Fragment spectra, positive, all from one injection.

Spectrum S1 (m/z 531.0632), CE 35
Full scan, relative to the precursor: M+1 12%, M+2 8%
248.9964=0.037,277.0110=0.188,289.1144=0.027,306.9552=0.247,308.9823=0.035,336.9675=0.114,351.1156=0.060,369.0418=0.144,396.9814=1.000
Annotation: Likely inorganic or metal-containing ion. This scan alone may not settle the call. RT = 970 s

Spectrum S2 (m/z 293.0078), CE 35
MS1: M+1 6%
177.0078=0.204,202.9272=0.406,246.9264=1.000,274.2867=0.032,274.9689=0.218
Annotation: Likely inorganic or metal-containing ion. This scan alone may not settle the call. RT = 977 s

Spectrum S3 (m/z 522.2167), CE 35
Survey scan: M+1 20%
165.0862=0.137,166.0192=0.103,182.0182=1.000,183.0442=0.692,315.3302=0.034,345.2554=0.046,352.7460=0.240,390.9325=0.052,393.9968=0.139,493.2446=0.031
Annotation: Ranked ion formulas (unconfirmed): C18H42N3O8P2S+ 0.15. RT = 1123 s

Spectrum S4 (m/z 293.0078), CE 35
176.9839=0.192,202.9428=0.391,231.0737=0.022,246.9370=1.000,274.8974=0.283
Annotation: Likely inorganic or metal-containing ion. RT = 974 s

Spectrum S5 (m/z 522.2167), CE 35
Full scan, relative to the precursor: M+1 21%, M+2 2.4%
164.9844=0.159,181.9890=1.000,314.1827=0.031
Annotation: Tentatively [H]N=C(N)c1ccc(CC(NC(=O)CNS(=O)(=O)c2ccc3ccccc3c2)C(=O)N2CCCCC2)cc1 or a related isomer (C27H31N5O4S, [M+H]+). RT = 1120 s.
Ranked candidates for C27H31N5O4S [M+H]+: [H]N=C(N)c1ccc(CC(NC(=O)CNS(=O)(=O)c2ccc3ccccc3c2)C(=O)N2CCCCC2)cc1, p=52%; none of these, p=48%

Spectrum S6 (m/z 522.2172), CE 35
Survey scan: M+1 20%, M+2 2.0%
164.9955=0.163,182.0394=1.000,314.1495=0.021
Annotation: Not annotated. RT = 1173 s

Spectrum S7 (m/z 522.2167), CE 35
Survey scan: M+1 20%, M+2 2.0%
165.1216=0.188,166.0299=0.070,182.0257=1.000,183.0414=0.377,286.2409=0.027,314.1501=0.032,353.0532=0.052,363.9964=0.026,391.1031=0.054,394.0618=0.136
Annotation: No confident match or formula. RT = 1077 s

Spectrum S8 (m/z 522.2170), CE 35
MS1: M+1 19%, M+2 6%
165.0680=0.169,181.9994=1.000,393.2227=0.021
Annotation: Not annotated. RT = 1206 s

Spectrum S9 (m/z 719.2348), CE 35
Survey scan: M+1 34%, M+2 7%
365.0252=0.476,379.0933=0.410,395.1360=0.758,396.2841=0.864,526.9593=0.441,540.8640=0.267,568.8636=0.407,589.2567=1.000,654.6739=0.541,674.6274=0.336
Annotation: Ranked ion formulas (unconfirmed): C26H43N2O21+ 0.34. RT = 1319 s

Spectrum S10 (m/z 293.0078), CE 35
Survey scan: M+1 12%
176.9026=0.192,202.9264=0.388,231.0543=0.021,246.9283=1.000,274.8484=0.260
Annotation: Likely inorganic or metal-containing ion. RT = 984 s

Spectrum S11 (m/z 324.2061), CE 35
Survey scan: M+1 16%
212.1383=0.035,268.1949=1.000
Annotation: Best ion formula, uncertain: C20H26N3O+. This scan alone may not settle the call. RT = 1001 s

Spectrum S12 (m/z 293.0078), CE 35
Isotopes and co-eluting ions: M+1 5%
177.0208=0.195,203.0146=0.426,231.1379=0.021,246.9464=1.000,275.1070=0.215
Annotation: Likely inorganic or metal-containing ion. This scan alone may not settle the call. RT = 982 s

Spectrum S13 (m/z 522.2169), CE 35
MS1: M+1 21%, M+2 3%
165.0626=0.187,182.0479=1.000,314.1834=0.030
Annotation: No annotation. RT = 1054 s

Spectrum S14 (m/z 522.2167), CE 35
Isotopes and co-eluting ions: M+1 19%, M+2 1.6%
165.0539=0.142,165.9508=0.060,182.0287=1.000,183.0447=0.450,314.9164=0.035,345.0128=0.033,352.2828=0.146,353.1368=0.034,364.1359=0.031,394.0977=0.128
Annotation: No confident match or formula. RT = 1097 s

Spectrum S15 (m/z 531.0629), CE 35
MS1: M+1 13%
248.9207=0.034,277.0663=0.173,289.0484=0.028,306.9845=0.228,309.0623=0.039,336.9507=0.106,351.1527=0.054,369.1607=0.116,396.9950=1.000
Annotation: Likely inorganic or metal-containing ion. This scan alone may not settle the call. RT = 968 s

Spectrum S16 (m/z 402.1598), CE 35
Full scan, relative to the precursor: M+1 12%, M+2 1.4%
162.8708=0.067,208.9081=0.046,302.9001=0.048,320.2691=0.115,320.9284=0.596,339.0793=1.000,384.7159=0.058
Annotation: Best ion formula, uncertain: C19H24N5O3S+. RT = 1283 s

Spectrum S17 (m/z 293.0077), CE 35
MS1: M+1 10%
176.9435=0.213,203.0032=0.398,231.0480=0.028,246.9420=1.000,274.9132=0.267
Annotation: Likely inorganic or metal-containing ion. RT = 981 s

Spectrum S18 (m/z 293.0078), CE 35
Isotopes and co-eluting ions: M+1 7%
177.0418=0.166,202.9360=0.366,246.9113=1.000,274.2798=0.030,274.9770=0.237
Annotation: Likely inorganic or metal-containing ion. RT = 995 s

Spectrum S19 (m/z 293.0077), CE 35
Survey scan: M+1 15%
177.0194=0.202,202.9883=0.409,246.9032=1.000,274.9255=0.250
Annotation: Likely inorganic or metal-containing ion. This scan alone may not settle the call. RT = 989 s

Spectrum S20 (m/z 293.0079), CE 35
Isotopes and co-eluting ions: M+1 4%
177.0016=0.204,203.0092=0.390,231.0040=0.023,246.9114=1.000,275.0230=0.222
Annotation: Likely inorganic or metal-containing ion. This scan alone may not settle the call. RT = 987 s

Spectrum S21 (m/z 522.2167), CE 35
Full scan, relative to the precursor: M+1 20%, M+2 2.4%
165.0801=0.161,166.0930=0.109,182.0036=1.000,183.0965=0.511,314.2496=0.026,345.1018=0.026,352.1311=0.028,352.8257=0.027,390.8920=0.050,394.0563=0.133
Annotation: No annotation. RT = 1131 s

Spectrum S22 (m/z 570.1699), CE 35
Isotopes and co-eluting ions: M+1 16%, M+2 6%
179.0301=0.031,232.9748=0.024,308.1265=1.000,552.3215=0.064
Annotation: Ranked ion formulas (unconfirmed): C22H33KN3O12+ 0.14. RT = 1220 s

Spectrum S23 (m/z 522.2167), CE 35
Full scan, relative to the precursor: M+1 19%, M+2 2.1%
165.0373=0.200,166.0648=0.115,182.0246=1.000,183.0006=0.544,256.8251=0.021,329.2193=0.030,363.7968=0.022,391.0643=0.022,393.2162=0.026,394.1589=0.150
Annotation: Ranked ion formulas (unconfirmed): C26H36NO8S+ 0.10. RT = 1081 s

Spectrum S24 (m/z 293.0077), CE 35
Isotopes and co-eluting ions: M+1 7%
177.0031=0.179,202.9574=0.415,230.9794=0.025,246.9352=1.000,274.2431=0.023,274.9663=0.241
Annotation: Likely inorganic or metal-containing ion. RT = 993 s

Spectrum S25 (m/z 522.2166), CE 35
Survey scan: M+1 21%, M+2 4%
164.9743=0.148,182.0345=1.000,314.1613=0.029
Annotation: Ranked ion formulas (unconfirmed): C26H38NO6P2+ 0.25. RT = 1050 s

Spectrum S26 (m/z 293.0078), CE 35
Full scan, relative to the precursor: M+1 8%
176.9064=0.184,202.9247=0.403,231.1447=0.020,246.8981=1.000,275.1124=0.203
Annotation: Likely inorganic or metal-containing ion. RT = 999 s

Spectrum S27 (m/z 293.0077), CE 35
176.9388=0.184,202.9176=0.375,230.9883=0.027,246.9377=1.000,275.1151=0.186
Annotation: Likely inorganic or metal-containing ion. RT = 978 s

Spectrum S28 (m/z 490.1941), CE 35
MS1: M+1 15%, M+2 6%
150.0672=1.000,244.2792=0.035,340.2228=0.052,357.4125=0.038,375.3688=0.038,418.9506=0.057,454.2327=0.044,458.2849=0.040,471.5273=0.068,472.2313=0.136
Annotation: Ranked ion formulas (unconfirmed): C20H33N3O9P+ 0.35. RT = 1219 s

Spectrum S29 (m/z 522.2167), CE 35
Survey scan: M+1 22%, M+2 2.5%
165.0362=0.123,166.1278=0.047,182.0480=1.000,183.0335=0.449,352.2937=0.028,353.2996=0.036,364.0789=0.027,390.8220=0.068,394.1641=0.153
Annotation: Unassigned. RT = 1071 s

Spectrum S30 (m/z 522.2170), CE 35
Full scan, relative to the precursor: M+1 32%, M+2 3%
165.0166=0.127,182.0390=1.000 = C7H8N3OS+,342.9196=0.028
Annotation: Best ion formula, uncertain: C27H32N5O4S+. RT = 1199 s.
Ranked candidates for C27H31N5O4S [M+H]+: C=CCn1c(SCC(=O)Nc2cccc(C(=O)OC)c2)nnc1C(NC(=O)c1ccc(C)cc1)C(C)C, p=11%; none of these, p=89%

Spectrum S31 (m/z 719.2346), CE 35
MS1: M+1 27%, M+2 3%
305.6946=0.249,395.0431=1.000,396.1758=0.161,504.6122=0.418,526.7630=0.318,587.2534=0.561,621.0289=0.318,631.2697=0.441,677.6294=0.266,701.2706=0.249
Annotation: Ranked ion formulas (unconfirmed): C33H44NaO14S+ 0.28. RT = 1134 s

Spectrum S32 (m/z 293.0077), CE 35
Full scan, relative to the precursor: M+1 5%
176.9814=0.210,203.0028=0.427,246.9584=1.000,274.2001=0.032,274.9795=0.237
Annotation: Likely inorganic or metal-containing ion. RT = 997 s

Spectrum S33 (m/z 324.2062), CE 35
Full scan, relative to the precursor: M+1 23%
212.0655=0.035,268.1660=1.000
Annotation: Best ion formula, uncertain: C20H26N3O+. This scan alone may not settle the call. Some main peaks are unassigned, so the spectrum may be mixed. RT = 968 s

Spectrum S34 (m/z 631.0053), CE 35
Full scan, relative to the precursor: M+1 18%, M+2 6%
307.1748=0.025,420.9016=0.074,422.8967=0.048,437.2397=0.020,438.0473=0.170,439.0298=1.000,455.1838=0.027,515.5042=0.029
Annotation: Ranked ion formulas (unconfirmed): C14H21N2O22P2+ 0.12. RT = 1226 s

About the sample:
Listed for the study as a whole: Petroselinum crispum, blank sample
Acquired on: LTQ-FT (Thermo Fisher Scientific)
This injection: organism: Petroselinum crispum; tissue: root; cultivar: Paramount; treatment: cultivation shelf grown
Study: LC-MS analysis of parsley
Repository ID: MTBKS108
